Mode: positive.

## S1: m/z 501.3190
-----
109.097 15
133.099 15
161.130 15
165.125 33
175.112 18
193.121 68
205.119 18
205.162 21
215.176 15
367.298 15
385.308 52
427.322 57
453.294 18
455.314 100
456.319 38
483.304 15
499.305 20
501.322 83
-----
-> Ion formula probably C30H45O6+. RT = 5.4 min

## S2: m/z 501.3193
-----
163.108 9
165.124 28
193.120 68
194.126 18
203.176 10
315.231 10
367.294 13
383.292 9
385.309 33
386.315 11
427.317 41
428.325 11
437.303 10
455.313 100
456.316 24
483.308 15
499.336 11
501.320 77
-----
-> Composition C30H45O6+; not identified further. This scan alone may not settle the call. RT = 5.6 min

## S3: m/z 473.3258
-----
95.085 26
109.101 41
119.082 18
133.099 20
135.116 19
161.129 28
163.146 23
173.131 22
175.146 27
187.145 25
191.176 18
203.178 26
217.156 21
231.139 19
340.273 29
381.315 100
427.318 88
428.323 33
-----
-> Composition C29H45O5+; not identified further. RT = 6.6 min

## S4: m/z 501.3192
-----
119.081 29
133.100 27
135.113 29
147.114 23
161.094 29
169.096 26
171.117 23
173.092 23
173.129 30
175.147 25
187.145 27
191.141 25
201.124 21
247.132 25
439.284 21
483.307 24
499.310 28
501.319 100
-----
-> Composition C30H45O6+; not identified further. This scan alone may not settle the call. Much of the strong signal is not assigned to this ion. RT = 5.1 min

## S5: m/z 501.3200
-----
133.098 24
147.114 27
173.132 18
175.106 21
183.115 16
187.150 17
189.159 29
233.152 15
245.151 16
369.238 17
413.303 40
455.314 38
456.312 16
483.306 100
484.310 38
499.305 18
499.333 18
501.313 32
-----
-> Ion formula probably C30H45O6+. Much of the strong signal is not assigned to this ion. RT = 5.5 min

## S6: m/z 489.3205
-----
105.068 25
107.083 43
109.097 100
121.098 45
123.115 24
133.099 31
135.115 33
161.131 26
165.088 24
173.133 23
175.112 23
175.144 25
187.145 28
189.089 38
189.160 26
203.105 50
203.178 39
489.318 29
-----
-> Ion formula probably C29H45O6+. This scan alone may not settle the call. Much of the strong signal is not assigned to this ion. RT = 5.2 min

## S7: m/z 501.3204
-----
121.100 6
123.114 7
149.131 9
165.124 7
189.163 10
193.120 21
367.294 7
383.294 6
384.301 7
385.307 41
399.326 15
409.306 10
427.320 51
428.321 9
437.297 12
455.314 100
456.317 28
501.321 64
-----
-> Ion formula probably C30H45O6+. This scan alone may not settle the call. RT = 5.6 min.
Annotated peaks: m/z 189.163 C14H21+; m/z 383.294 C26H39O2+ (loss of C4H6O4); m/z 399.326 C27H43O2+ (loss of C3H2O4); m/z 427.320 C28H43O3+ (loss of C2H2O3); m/z 455.314 C29H43O4+ (loss of CH2O2); m/z 501.321 C30H45O6+ precursor

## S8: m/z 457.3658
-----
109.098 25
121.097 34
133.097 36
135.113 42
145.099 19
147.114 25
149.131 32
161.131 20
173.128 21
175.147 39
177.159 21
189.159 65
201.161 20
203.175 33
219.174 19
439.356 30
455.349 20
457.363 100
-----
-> Losses from the precursor: H2O to 439.356. Low-mass fragments fit 133.097 C5H13N2O2+. RT = 6.4 min

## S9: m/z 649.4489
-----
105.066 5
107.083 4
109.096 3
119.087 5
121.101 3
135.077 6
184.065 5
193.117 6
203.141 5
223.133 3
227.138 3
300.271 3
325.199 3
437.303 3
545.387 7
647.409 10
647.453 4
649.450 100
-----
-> Ion formula probably C32H66NaO11+. Another ion of the same compound would help confirm this. RT = 6.4 min

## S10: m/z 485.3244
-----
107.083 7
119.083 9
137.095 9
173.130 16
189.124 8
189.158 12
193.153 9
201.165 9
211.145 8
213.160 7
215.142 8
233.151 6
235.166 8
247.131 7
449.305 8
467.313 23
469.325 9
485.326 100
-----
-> Composition C30H45O5+; not identified further. This scan alone may not settle the call. RT = 5.8 min

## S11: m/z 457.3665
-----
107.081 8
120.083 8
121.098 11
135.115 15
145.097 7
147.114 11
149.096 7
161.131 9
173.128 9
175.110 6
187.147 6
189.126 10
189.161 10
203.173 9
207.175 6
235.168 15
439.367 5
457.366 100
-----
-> Composition C30H49O3+; not identified further. RT = 6.4 min

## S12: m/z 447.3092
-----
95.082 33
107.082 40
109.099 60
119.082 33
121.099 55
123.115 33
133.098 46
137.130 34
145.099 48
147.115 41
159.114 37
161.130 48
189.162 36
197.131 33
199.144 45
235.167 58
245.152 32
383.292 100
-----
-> Composition C27H43O5+; not identified further. This scan alone may not settle the call. Much of the strong signal is not assigned to this ion. RT = 5.2 min

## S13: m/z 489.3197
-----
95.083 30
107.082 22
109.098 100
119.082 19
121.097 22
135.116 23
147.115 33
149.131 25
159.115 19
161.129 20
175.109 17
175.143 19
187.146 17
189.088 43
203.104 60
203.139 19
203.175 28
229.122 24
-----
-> Ion formula probably C29H45O6+. This scan alone may not settle the call. Much of the strong signal is not assigned to this ion. RT = 5.1 min

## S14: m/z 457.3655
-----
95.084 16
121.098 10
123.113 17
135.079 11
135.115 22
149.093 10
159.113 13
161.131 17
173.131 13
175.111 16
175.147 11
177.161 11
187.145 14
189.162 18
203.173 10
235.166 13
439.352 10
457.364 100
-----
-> No annotation. RT = 6.3 min

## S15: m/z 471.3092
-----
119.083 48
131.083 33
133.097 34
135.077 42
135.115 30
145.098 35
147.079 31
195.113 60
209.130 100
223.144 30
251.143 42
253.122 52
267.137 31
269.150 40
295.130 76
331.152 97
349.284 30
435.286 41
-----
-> Composition C29H43O5+; not identified further. This scan alone may not settle the call. Much of the strong signal is not assigned to this ion. RT = 5.1 min

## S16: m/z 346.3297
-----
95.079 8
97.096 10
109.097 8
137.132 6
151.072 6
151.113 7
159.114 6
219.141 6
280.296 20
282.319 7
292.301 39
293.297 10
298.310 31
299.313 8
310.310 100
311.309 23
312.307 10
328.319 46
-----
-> Composition C20H44NO3+; not identified further. This scan alone may not settle the call. RT = 6.1 min.
Annotated peaks: m/z 137.132 C10H17+; m/z 292.301 C20H38N+ (loss of 3 H2O); m/z 298.310 C19H40NO+ (loss of CH4O2); m/z 310.310 C20H40NO+ (loss of 2 H2O)

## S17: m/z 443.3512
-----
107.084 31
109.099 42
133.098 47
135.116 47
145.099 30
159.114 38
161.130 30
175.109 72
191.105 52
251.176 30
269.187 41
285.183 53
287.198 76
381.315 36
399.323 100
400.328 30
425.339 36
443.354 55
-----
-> Ion formula probably C29H47O3+. Another ion of the same compound would help confirm this. Much of the strong signal is not assigned to this ion. RT = 5.7 min

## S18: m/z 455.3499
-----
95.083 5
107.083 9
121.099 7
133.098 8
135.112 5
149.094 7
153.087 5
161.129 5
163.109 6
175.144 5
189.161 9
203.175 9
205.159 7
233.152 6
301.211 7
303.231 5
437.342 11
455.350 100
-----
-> Ion formula probably C30H47O3+. RT = 6.6 min

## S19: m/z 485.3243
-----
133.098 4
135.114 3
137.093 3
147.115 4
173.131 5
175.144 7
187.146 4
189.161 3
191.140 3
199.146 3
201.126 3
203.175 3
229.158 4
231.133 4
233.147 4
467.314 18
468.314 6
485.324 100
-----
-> Composition C30H45O5+; not identified further. This scan alone may not settle the call. RT = 5.4 min

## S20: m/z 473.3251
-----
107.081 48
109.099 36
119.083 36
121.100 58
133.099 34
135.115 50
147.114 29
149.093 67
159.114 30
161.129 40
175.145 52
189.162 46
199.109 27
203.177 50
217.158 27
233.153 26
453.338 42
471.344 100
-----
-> Composition C29H45O5+; not identified further. This scan alone may not settle the call. Much of the strong signal is not assigned to this ion. RT = 5.9 min

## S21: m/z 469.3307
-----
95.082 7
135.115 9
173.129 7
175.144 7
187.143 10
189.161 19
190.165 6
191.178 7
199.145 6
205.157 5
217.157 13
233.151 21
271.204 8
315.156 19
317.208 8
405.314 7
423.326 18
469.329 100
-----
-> Composition C30H45O4+; not identified further. RT = 6.4 min

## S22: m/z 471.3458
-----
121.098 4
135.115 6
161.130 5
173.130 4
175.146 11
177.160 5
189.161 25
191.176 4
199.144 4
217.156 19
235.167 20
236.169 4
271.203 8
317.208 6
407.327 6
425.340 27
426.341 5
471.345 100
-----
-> Composition C30H47O4+; not identified further. This scan alone may not settle the call. RT = 6.1 min

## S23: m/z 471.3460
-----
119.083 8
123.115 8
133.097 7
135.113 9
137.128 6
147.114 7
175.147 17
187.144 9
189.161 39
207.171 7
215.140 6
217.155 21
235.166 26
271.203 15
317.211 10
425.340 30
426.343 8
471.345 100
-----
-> Composition C30H47O4+; not identified further. This scan alone may not settle the call. RT = 6.2 min

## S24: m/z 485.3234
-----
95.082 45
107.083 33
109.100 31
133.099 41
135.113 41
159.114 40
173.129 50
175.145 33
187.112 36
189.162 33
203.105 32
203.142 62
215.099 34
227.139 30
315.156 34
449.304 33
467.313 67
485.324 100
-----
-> Composition C30H45O5+; not identified further. This scan alone may not settle the call. Much of the strong signal is not assigned to this ion. RT = 5.0 min

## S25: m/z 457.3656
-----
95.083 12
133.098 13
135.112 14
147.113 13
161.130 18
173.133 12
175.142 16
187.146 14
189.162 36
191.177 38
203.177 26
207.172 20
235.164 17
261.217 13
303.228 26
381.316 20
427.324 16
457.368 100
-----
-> Composition C30H49O3+; not identified further. Much of the strong signal is not assigned to this ion. RT = 6.6 min

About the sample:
Source: Atta texana
Instrument: maXis
Study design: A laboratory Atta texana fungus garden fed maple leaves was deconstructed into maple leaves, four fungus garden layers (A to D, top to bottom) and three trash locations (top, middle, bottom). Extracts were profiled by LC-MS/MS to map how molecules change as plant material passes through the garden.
Sample: material: fungus garden; method: C18 reversed phase LC, maXis Q-TOF, ESI positive; extract: dichloromethane-methanol (2:1); setting: fungus garden layer D
Data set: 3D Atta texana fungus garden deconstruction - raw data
Tags: Atta texana, Fungus-growing Atta texana
MassIVE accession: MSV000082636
